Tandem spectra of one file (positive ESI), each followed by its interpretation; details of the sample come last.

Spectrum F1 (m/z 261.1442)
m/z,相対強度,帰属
56.049,0.101,C3H6N+
84.044,1.000,C4H6NO+
86.096,0.827,C5H12N+
102.055,0.146,C4H8NO2+
132.102,0.346,C6H14NO2+
197.129,0.268,C10H17N2O2+ loss of CH2O2 + H2O
243.134,0.055,C11H19N2O4+ loss of H2O
-> [M+H]+ of C11H20N2O5; a weak lead is Glu-Leu, CC(C)CC(NC(=O)C(N)CCC(=O)O)C(=O)O or something close to it. (p = 0.52). Observed at 7.3 min. CE 50.
Chance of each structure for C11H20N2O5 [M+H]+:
  45% Glu-Leu, CC(C)CC(NC(=O)C(N)CCC(=O)O)C(=O)O
  4% glutamylisoleucine, CCC(C)C(NC(=O)C(N)CCC(=O)O)C(=O)O
  51% not listed

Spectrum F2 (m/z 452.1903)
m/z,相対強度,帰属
54.930,0.062,
64.029,0.071,
70.065,0.304,C4H8N+
117.139,0.064,C6H17N2+
381.155,0.233,
389.116,0.074,
452.191,1.000,C18H31KN5O6+ precursor
-> [M+K]+ of C18H31N5O6; a weak lead is CC(N)C(=O)NC(C(=O)NCC(=O)N1CCCC1C(=O)NC(C)C(=O)O)C(C)C or something close to it. This ion alone may not settle the call. (p = 0.50). Observed at 7.3 min. CE 50.

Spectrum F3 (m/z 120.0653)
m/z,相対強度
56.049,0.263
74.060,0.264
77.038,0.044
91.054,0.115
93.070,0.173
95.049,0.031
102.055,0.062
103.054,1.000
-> The ion is C4H10NO3+. The spectrum may be mixed. Observed at 7.3 min. CE 50.

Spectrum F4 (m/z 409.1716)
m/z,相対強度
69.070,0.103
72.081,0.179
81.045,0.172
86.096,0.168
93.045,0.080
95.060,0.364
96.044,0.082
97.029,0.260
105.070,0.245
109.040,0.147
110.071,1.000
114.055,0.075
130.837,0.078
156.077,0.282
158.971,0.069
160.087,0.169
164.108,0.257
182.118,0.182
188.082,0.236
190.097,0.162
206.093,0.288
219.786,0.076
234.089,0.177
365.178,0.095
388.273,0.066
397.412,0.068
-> Losses from the precursor: C8H13NO5 to 206.093. Low-mass fragments fit 156.077 C6H10N3O2+, 114.055 C5H8NO2+, 110.071 C5H8N3+, 109.040 C5H5N2O+, 105.070 C8H9+, 97.029 C5H5O2+, 96.044 C5H6NO+, 95.060 C5H7N2+, 86.096 C5H12N+, 81.045 C4H5N2+, 72.081 C4H10N+, 69.070 C5H9+. Often a marker: 110.071 (histidine immonium), 86.096 (leucine or isoleucine immonium); isomers are possible. Tentative formulas, best first: C18H25N4O7+ (score 0.38, explains 79%). Observed at 7.3 min. CE 50.

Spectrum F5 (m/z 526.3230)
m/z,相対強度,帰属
70.065,1.000,C4H8N+
71.069,0.041,
72.081,0.081,C4H10N+
86.060,0.033,
127.087,0.300,C6H11N2O+
155.081,0.175,C7H11N2O2+
169.133,0.043,C9H17N2O+
187.107,0.057,C8H15N2O3+
199.108,0.033,
217.118,0.107,C9H17N2O4+
256.129,0.040,
-> Ion formula probably C25H44N5O7+. (p = 0.75). Observed at 7.3 min. CE 50.

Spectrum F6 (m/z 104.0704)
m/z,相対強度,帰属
43.018,0.033,
45.033,0.031,
56.049,0.901,C3H6N+ loss of CH4O2
58.065,0.121,C3H8N+ loss of CH2O2
61.011,1.000,
86.060,0.043,C4H8NO+ loss of H2O
87.044,0.080,C4H7O2+ loss of NH3
104.071,0.060,C4H10NO2+ precursor
-> Likely formula C4H9NO2 ([M+H]+, ion C4H10NO2+). (p = 0.86). Observed at 7.3 min. CE 50.
Chance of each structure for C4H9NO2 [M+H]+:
  11% (3-aminooxetan-3-yl)methanol, NC1(CO)COC1
  89% not listed

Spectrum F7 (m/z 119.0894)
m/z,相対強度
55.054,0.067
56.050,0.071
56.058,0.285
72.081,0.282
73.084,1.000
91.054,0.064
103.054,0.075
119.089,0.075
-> Losses from the precursor: CH2O2 to 73.084. Observed at 7.3 min. CE 50.

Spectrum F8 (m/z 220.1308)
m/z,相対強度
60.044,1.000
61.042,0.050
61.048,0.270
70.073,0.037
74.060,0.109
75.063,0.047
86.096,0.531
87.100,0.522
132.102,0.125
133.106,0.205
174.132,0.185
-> Low-mass fragments fit 132.102 C6H14NO2+, 86.096 C5H12N+, 74.060 C3H8NO+, 60.044 C2H6NO+. Often a marker: 86.096 (leucine or isoleucine immonium); isomers are possible. The spectrum may be mixed. Observed at 7.3 min. CE 50.

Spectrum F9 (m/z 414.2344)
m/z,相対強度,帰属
70.065,1.000,C4H8N+
71.063,0.034,
71.068,0.237,
72.081,0.331,C4H10N+
73.084,0.094,
91.054,0.039,
110.071,0.102,C5H8N3+
119.049,0.055,C8H7O+
127.087,0.290,C6H11N2O+
128.090,0.133,
136.076,0.271,C8H10NO+
143.118,0.082,C7H15N2O+
144.121,0.064,
155.082,0.143,C7H11N2O2+
156.085,0.074,
157.086,0.048,
187.107,0.150,C8H15N2O3+
188.111,0.096,
189.113,0.095,
244.129,0.036,
245.133,0.059,
246.134,0.065,C11H20NO5+
355.188,0.036,
-> Likely formula C18H31N5O6 ([M+H]+, ion C18H32N5O6+). (p = 0.84). Observed at 7.3 min. CE 50.
Chance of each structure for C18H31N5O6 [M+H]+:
  16% CC(N)C(=O)NC(C(=O)NCC(=O)N1CCCC1C(=O)NC(C)C(=O)O)C(C)C
  84% not listed

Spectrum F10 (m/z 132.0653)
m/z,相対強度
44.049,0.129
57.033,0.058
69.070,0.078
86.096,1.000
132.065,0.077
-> The ion is C5H10NO3+. Much of the strong signal is not assigned to this ion. The spectrum may be mixed. Observed at 7.3 min. CE 50.

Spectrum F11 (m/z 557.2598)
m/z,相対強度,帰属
70.065,1.000,C4H8N+
84.081,0.336,C5H10N+
86.097,0.354,C5H12N+
199.996,0.245,C7H4O7+•
301.990,0.218,
401.128,0.263,
420.312,0.259,
468.893,0.230,
-> Ion formula probably C28H37N4O8+. This scan alone may not settle the call. (p = 0.81). Observed at 7.3 min. CE 50.
Chance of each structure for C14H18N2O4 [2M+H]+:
  30% prolyltyrosine, O=C(O)C(Cc1ccc(O)cc1)NC(=O)C1CCCN1
  3% tyrosyl-proline, NC(Cc1ccc(O)cc1)C(=O)N1CCCC1C(=O)O
  67% not listed

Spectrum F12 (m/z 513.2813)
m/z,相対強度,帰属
55.000,0.034,
70.065,0.882,C4H8N+
81.045,0.041,C4H5N2+
83.060,0.079,C4H7N2+
86.060,0.038,
86.096,0.143,C5H12N+
93.045,0.039,
95.060,0.091,C5H7N2+
110.071,1.000,C5H8N3+
122.071,0.044,C6H8N3+
166.061,0.289,C7H8N3O2+
178.134,0.092,C10H16N3+
189.086,0.035,
190.134,0.060,C11H16N3+
223.155,0.091,C11H19N4O+
234.124,0.160,C12H16N3O2+
235.117,0.035,
239.832,0.030,
251.149,0.174,C12H19N4O2+
263.139,0.170,C14H19N2O3+
-> [M+H]+ of C26H36N6O5; a weak lead is Angiotensin I/II (5-8), CCC(C)C(N)C(=O)NC(Cc1cnc[nH]1)C(=O)N1CCCC1C(=O)NC(Cc1ccccc1)C(=O)O or something close to it. Likely class: Polypeptides. (p = 0.55). Observed at 7.3 min. CE 50.
Chance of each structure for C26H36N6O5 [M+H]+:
  55% Angiotensin I/II (5-8), CCC(C)C(N)C(=O)NC(Cc1cnc[nH]1)C(=O)N1CCCC1C(=O)NC(Cc1ccccc1)C(=O)O
  5% CC(C)CC(N)C(=O)NC(Cc1cnc[nH]1)C(=O)N1CCCC1C(=O)NC(Cc1ccccc1)C(=O)O (in silico)
  40% not listed

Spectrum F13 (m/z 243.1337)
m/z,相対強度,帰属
56.049,0.078,C3H6N+
70.065,0.241,C4H8N+
82.065,0.084,C5H8N+
84.044,1.000,C4H6NO+
85.048,0.518,
86.096,0.917,C5H12N+
87.100,0.711,
127.087,0.062,C6H11N2O+
132.102,0.173,C6H14NO2+
133.105,0.199,
198.132,0.147,
-> Ion formula probably C11H19N2O4+. Likely class: Carboxylic acids and derivatives. (p = 0.85). Observed at 7.3 min. CE 50.

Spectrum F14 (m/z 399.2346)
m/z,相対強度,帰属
70.065,1.000,C4H8N+
72.081,0.172,C4H10N+
82.065,0.031,
84.081,0.095,C5H10N+
86.096,0.044,C5H12N+
127.086,0.256,C6H11N2O+
129.102,0.116,C6H13N2O+
155.082,0.144,C7H11N2O2+
157.097,0.053,C7H13N2O2+
169.134,0.046,C9H17N2O+
187.108,0.182,C8H15N2O3+
244.129,0.070,C10H18N3O4+
382.211,0.037,
-> Ion formula probably C17H31N6O5+. (p = 0.51). Observed at 7.3 min. CE 50.

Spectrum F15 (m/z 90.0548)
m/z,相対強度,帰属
44.049,1.000,C2H6N+ loss of CH2O2
90.055,0.042,C3H8NO2+ precursor
-> Likely formula C3H7NO2 ([M+H]+, ion C3H8NO2+). (p = 0.84). Observed at 7.3 min. CE 50.
Chance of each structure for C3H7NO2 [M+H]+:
  37% Sarcosine, CNCC(=O)O
  63% not listed

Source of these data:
Organism: Escherichia coli
Mass spectrometer: Thermo Orbitrap Exploris 240
Sample: time: 0 h; treatment: untreated growth control; material: culture supernatant; strain: clinical isolate
Project: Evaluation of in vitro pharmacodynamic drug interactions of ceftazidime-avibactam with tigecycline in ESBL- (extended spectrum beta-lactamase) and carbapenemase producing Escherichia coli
